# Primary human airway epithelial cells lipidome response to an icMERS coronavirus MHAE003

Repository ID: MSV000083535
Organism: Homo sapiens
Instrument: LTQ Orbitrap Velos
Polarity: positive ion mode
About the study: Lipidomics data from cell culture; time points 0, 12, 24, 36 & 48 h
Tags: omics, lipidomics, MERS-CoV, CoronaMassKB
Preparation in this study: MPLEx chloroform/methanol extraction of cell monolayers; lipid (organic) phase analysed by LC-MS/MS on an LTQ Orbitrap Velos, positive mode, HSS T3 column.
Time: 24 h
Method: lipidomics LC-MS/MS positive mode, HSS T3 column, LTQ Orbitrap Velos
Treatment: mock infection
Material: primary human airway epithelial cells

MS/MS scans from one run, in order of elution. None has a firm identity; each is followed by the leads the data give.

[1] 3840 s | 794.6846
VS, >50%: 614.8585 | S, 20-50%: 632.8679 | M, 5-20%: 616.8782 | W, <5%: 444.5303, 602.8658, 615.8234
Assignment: The ion is C48H92NO7+. This scan alone may not settle the call. Some main peaks are unassigned, so the spectrum may be mixed.

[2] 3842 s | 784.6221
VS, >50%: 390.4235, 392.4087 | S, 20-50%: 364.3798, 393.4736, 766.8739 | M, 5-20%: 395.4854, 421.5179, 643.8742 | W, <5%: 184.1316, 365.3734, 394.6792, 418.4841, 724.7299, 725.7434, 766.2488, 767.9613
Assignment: The ion is C45H87NO7P+. This scan alone may not settle the call. Some main peaks are unassigned, so the spectrum may be mixed.

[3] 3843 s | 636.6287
VS, >50%: 618.6183 [C41H80NO2+ (loss of H2O)] | S, 20-50%: 284.2950 [C18H38NO+] | M, 5-20%: 266.2844 [C18H36N+], 270.2792 [C17H36NO+], 302.3054 [C18H40NO2+], 600.6085 [C41H78NO+ (loss of 2 H2O)] | W, <5%: 95.0856, 97.1012, 109.1013, 111.1168, 123.1169, 183.1743, 252.2684, 254.2840, 281.2478, 288.2895, 335.3310, 337.3099, 352.3588
Assignment: A weak lead: Cer 41:1;O2, C41H81NO3, [M+H]+.

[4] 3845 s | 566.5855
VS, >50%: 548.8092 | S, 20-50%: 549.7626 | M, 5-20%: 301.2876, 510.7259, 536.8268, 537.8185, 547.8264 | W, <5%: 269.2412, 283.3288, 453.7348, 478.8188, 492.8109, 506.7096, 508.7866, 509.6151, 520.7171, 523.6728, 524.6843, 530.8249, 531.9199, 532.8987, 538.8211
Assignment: The ion is C37H76NO2+. This scan alone may not settle the call.

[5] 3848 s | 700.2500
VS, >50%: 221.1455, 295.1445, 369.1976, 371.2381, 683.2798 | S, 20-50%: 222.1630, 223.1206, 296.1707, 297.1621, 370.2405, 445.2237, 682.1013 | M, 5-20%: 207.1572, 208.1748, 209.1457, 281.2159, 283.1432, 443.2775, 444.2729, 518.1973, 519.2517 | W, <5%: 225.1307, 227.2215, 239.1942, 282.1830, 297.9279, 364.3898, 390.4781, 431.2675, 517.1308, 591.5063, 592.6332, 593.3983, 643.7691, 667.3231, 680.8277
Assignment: Likely siloxane background ion. This scan alone may not settle the call.

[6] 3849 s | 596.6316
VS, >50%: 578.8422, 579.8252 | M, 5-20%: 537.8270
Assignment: Best ion formula, uncertain: C39H82NO2+. This scan alone may not settle the call.

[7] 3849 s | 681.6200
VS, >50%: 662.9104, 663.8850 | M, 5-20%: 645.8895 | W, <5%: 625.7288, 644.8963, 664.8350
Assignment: Likely inorganic or metal-containing ion.

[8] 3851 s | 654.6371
VS, >50%: 282.2790 [C18H36NO+], 300.2896 [C18H38NO2+], 636.6285 [C41H82NO3+ (loss of H2O)] | S, 20-50%: 264.2685 [C18H34N+], 318.3001 [C18H40NO3+] | M, 5-20%: 265.2524 [C18H33O+], 354.3727 [C23H48NO+], 618.6175 [C41H80NO2+ (loss of 2 H2O)] | W, <5%: 95.0856 [C7H11+], 97.1012, 109.1012, 111.1169, 121.1011, 123.1169, 252.2682 [C17H34N+], 270.2791, 283.2627, 311.2937, 596.5983, 600.6070
Assignment: Likely the lipid Cer 41:0;O3 (C41H83NO4, [M+H]+).

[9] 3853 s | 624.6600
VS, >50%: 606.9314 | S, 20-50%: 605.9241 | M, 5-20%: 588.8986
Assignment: Best ion formula, uncertain: C41H86NO2+. This scan alone may not settle the call.

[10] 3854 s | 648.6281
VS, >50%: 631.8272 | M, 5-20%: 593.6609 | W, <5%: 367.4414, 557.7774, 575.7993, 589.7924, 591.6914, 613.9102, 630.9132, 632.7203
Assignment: Best ion formula, uncertain: C42H82NO3+. This scan alone may not settle the call. Some main peaks are unassigned, so the spectrum may be mixed.

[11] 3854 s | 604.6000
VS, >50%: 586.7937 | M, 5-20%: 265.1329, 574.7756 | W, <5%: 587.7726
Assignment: The ion is C40H78NO2+. This scan alone may not settle the call. Some main peaks are unassigned, so the spectrum may be mixed.

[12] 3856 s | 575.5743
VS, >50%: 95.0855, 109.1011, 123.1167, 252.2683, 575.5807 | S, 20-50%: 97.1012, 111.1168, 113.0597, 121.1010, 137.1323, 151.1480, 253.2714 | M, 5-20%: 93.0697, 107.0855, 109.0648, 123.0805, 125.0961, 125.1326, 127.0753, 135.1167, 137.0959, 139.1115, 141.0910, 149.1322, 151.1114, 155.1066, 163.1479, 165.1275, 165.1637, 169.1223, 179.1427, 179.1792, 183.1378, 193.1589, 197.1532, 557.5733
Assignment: Small ions: 165.1637 C12H21+, 163.1479 C12H19+, 151.1480 C11H19+, 149.1322 C11H17+, 137.1323 C10H17+, 135.1167 C10H15+, 125.1326 C9H17+, 123.1167 C9H15+, 121.1010 C9H13+, 111.1168 C8H15+, 109.1011 C8H13+, 107.0855 C8H11+, 97.1012 C7H13+, 95.0855 C7H11+, 93.0697 C7H9+.

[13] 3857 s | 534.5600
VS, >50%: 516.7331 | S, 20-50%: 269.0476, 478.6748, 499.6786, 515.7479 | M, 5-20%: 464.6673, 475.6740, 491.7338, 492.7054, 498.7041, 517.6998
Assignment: The ion is C36H72NO+. This scan alone may not settle the call.

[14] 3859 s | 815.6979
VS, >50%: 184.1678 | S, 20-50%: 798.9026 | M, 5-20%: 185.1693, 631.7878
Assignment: Best ion formula, uncertain: C47H96N2O6P+. This scan alone may not settle the call.

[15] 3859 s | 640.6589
VS, >50%: 384.3834 [C24H50NO2+], 408.4559 [C28H58N+], 454.4615 [C29H60NO2+ (loss of C12H26O)], 640.6600 [C41H86NO3+ precursor] | S, 20-50%: 338.3776 [C23H48N+], 352.3932 [C24H50N+], 398.3990 [C25H52NO2+] | M, 5-20%: 296.3310 [C20H42N+], 412.4147 [C26H54NO2+], 440.4459 [C28H58NO2+], 468.4767 [C30H62NO2+ (loss of C11H24O)], 482.4919 [C31H64NO2+ (loss of C10H22O)], 606.6538, 622.6491 [C41H84NO2+ (loss of H2O)] | W, <5%: 100.1122, 103.0990, 130.1224, 299.3182, 300.3247, 312.3250, 323.3311, 354.3739, 355.3803, 366.3760, 368.3875, 380.4237, 394.4398, 424.4514, 426.4313 [C27H56NO2+], 496.5061, 510.5248, 524.5421, 538.5551, 566.5867, 580.6018, 594.6154
Assignment: Best ion formula, uncertain: C41H86NO3+.
